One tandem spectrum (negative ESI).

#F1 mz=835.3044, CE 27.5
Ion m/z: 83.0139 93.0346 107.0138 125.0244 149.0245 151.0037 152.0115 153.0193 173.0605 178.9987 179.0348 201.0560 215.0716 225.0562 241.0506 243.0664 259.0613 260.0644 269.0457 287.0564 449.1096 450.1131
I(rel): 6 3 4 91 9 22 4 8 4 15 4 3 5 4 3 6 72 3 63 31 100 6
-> Low-mass fragments fit 125.0244 C6H5O3-, 83.0139 C4H3O2-.

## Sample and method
Species named by the depositors: Glycine max
Acquired on: Q Exactive
Data set: Reference metabolome of Glycine max, several tissues, redundant spectra removed
